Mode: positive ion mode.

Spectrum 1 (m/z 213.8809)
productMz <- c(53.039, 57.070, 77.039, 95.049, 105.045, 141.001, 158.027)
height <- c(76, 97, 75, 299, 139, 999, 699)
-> Unknown. The spectrum may be mixed. RT 378 s. Collision energy 30.

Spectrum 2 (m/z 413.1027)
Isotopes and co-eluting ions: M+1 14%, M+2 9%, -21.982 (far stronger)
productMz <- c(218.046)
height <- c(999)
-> Tentatively MES, O=S(=O)(O)CCN1CCOCC1 or a related isomer (C6H13NO4S, [2M+Na]+). Another ion of the same compound would help confirm this. Estimated probability 0.63. RT 386 s. Collision energy 30.

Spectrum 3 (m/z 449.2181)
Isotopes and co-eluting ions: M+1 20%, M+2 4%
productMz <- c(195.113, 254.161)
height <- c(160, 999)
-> Not annotated. RT 389 s. Collision energy 30.

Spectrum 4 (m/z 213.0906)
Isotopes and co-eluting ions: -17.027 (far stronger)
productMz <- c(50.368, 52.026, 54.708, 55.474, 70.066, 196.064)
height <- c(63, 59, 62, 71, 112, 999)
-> Ion formula C6H17N2O4S+; adduct and structure open. Estimated probability 0.92. RT 382 s. Collision energy 30.
Structure candidates for C6H13NO4S [M+NH4]+, most likely first: 0.30 MES, O=S(=O)(O)CCN1CCOCC1; 0.70 something else
Annotated peaks: 196.064 C6H14NO4S+ loss of NH3; 70.066 C4H8N+

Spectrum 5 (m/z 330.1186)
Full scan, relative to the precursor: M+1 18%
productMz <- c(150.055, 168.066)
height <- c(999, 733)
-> Likely formula C14H19NO8 ([M+H]+, ion C14H20NO8+). Estimated probability 0.96. RT 383 s. Collision energy 30.
Annotated peaks: 168.066 C8H10NO3+; 150.055 C8H8NO2+

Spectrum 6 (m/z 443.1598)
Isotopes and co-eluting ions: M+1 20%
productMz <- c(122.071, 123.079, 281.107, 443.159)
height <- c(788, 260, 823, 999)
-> Ion formula probably C18H27N4O7S+. Estimated probability 0.67. RT 388 s. Collision energy 30.
Structure candidates for C18H26N4O7S [M+H]+, most likely first: 0.17 Cc1ncc(Cn2c(C)c(CCOC3OC(CO)C(O)C(O)C3O)sc2=O)c(N)n1 (in silico); 0.83 something else
Annotated peaks: 443.159 precursor; 281.107 C12H17N4O2S+; 123.079 C6H9N3+•; 122.071 C6H8N3+

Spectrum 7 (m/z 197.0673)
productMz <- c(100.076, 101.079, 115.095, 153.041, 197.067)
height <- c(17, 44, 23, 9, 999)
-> Ion formula C6H14NO4S+; adduct and structure open. What was isolated is the M+1 isotope of that ion. RT 391 s. Collision energy 30.

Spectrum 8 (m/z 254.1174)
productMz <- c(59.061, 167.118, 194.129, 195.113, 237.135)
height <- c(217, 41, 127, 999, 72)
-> Ion formula probably C8H20N3O4S+. A better scan would help confirm this. The spectrum may be mixed. RT 392 s. Collision energy 30.

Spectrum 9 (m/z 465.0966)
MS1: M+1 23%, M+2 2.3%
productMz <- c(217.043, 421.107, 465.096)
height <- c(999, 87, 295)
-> Tentatively Hydroxycamalexin-#1 O-Malonylhexoside, O=C(O)CC(=O)OCC1OC(Oc2ccc3[nH]cc(-c4nccs4)c3c2)C(O)C(O)C1O or a related isomer (C20H20N2O9S, [M+H]+). Likely class: Indoles and derivatives. Estimated probability 0.66. RT 388 s. Collision energy 30.
Structure candidates for C20H20N2O9S [M+H]+, most likely first: 0.66 Hydroxycamalexin-#1 O-Malonylhexoside, O=C(O)CC(=O)OCC1OC(Oc2ccc3[nH]cc(-c4nccs4)c3c2)C(O)C(O)C1O; 0.03 O=C(O)CC(=O)OCC1OC(Oc2cccc3[nH]cc(-c4nccs4)c23)C(O)C(O)C1O (in silico); 0.31 something else
Annotated peaks: 465.096 precursor; 421.107 C19H21N2O7S+ loss of CO2; 217.043 C11H9N2OS+

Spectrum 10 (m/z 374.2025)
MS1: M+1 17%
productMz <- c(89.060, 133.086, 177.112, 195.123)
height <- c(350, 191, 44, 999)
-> Tentatively OCCOCCOCCOCCOC1OC(CO)C(O)C(O)C1O or a related isomer (C14H28O10, [M+NH4]+). Estimated probability 0.69. RT 385 s. Collision energy 30.
Structure candidates for C14H28O10 [M+NH4]+, most likely first: 0.69 OCCOCCOCCOCCOC1OC(CO)C(O)C(O)C1O; 0.31 something else
Annotated peaks: 195.123 C8H19O5+; 177.112 C8H17O4+; 133.086 C6H13O3+; 89.060 C4H9O2+

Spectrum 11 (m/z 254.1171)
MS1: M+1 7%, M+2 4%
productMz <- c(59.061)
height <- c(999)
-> Ion formula probably C8H20N3O4S+. A better scan would help confirm this. Estimated probability 0.79. RT 384 s. Collision energy 30.
Annotated peaks: 59.061 C2H7N2+

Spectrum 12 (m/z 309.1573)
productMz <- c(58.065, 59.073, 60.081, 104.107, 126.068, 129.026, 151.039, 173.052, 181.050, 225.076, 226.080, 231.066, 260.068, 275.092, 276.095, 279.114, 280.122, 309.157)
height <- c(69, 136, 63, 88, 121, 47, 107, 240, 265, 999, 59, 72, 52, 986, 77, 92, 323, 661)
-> Likely multiply charged ion. Another ion of the same compound would help confirm this. Estimated probability 0.90. RT 384 s. Collision energy 30.

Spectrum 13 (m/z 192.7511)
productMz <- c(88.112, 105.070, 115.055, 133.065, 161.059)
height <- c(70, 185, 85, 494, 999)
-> Not annotated. RT 377 s. Collision energy 30.

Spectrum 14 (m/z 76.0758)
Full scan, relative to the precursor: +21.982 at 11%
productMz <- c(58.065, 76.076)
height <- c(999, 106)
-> [M+H]+ of C3H9NO, probably 1-Amino-2-propanol, CC(O)CN. Estimated probability 0.73. RT 390 s. Collision energy 30.
Structure candidates for C3H9NO [M+H]+, most likely first: 0.73 1-Amino-2-propanol, CC(O)CN; 0.08 3-Amino-1-propanol, NCCCO; 0.06 Alaninol, CC(N)CO; 0.13 something else
Annotated peaks: 76.076 precursor; 58.065 C3H8N+ loss of H2O

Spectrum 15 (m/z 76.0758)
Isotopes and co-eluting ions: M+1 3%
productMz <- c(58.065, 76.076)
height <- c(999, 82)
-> [M+H]+ of C3H9NO, probably 1-Amino-2-propanol, CC(O)CN. Likely class: Organonitrogen compounds. Estimated probability 0.73. RT 386 s. Collision energy 30.
Structure candidates for C3H9NO [M+H]+, most likely first: 0.73 1-Amino-2-propanol, CC(O)CN; 0.08 3-Amino-1-propanol, NCCCO; 0.06 Alaninol, CC(N)CO; 0.13 something else
Annotated peaks: 76.076 precursor; 58.065 C3H8N+ loss of H2O

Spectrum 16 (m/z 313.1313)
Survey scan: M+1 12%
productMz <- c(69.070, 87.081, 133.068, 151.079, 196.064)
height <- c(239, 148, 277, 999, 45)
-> Likely formula C12H24O7S ([M+H]+, ion C12H25O7S+). Estimated probability 0.76. RT 380 s. Collision energy 30.
Structure candidates for C12H24O7S [M+H]+, most likely first: 0.14 C[S+]([O-])CCCCCOC1OC(CO)C(O)C(O)C1O (in silico); 0.86 something else
Annotated peaks: 151.079 C6H15O2S+; 133.068 C6H13OS+; 87.081 C5H11O+; 69.070 C5H9+

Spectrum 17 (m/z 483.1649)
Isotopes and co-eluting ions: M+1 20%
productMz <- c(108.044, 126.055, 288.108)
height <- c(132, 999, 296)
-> Fragments with one fitting formula: 126.055 C6H8NO2+, 108.044 C6H6NO+. Formula candidates: C18H31N2O11S+ (94% of fragment height). RT 391 s. Collision energy 30.

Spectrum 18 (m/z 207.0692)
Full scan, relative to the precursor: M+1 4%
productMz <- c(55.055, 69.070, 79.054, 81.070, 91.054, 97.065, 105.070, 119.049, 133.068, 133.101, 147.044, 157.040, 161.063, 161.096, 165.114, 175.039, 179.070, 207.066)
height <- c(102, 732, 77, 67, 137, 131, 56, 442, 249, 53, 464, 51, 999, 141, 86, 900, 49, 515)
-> Losses from the precursor: CH2O2 to 161.063, C2H2O3 to 133.068. Fragments with one fitting formula: 133.101 C10H13+, 105.070 C8H9+, 97.065 C6H9O+, 91.054 C7H7+, 81.070 C6H9+, 79.054 C6H7+, 69.070 C5H9+, 55.055 C4H7+. RT 385 s. Collision energy 30.

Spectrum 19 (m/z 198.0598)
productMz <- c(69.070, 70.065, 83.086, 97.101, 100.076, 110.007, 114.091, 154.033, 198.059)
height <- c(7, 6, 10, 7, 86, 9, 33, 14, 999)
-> [M+H]+ of C6H12FNO3S, probably 2-morpholin-4-ylethanesulfonyl fluoride, O=S(=O)(F)CCN1CCOCC1. Estimated probability 0.75. The spectrum may be mixed. RT 392 s. Collision energy 30.
Structure candidates for C6H12FNO3S [M+H]+, most likely first: 0.75 2-morpholin-4-ylethanesulfonyl fluoride, O=S(=O)(F)CCN1CCOCC1; 0.25 something else
Annotated peaks: 198.059 precursor; 154.033 C4H9FNO2S+ loss of C2H4O; 114.091 C6H12NO+ from *CCN1CCOCC1; 100.076 C5H10NO+ methylene-morpholinium; 83.086 C6H11+; 70.065 C4H8N+; 69.070 C5H9+

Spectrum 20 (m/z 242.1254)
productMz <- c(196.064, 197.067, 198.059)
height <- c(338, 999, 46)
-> Ion formula probably C8H21N2O4S+. What was isolated is the M+1 isotope of that ion. RT 387 s. Collision energy 30.

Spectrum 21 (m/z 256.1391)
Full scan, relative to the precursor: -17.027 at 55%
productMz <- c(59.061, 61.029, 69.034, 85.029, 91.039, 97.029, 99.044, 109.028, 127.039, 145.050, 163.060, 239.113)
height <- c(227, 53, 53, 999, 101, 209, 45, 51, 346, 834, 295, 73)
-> Tentatively 2-Hydroxypropyl beta-D-glucopyranoside, CC(O)COC1OC(CO)C(O)C(O)C1O or a related isomer (C9H18O7, [M+NH4]+). Estimated probability 0.54. RT 378 s. Collision energy 30.
Structure candidates for C9H18O7 [M+NH4]+, most likely first: 0.24 2-Hydroxypropyl beta-D-glucopyranoside, CC(O)COC1OC(CO)C(O)C(O)C1O; 0.76 something else
Annotated peaks: 239.113 C9H19O7+ loss of NH3; 163.060 C6H11O5+ loss of C3H11NO2; 145.050 C6H9O4+; 127.039 C6H7O3+; 109.028 C6H5O2+; 99.044 C5H7O2+; 97.029 C5H5O2+; 91.039 C3H7O3+; 85.029 C4H5O2+; 69.034 C4H5O+; 61.029 C2H5O2+

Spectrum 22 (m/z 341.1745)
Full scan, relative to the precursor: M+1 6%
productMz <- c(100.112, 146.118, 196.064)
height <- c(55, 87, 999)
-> Fragments with one fitting formula: 146.118 C7H16NO2+, 100.112 C6H14N+. Formula candidates: C13H29N2O6S+ (96% of fragment height). RT 390 s. Collision energy 30.

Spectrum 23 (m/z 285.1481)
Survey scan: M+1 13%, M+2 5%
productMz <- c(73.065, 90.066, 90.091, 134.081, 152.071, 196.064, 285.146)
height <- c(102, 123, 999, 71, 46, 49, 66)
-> Fragments with one fitting formula: 134.081 C5H12NO3+, 90.091 C4H12NO+, 73.065 C4H9O+. Formula candidates: C10H25N2O5S+ (83% of fragment height). RT 393 s. Collision energy 30.

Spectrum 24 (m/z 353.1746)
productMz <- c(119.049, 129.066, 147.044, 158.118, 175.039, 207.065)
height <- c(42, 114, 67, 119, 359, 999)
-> Fragments with one fitting formula: 158.118 C8H16NO2+, 129.066 C5H9N2O2+. The spectrum may be mixed. RT 387 s. Collision energy 30.

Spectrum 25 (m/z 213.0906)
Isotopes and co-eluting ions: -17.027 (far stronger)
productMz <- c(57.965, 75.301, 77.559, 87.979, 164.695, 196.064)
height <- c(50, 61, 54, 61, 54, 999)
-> Ion formula C6H17N2O4S+; adduct and structure open. Estimated probability 0.92. RT 378 s. Collision energy 30.
Structure candidates for C6H13NO4S [M+NH4]+, most likely first: 0.30 MES, O=S(=O)(O)CCN1CCOCC1; 0.70 something else
Annotated peaks: 196.064 C6H14NO4S+ loss of NH3

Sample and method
Source: Arabidopsis thaliana
Instrument: Thermo Q Exactive HF hybrid Orbitrap
Method: HILIC amide, positive mode
Material: plant tissue
Data set: Arabidopsis Nit1 knockout metabolomics
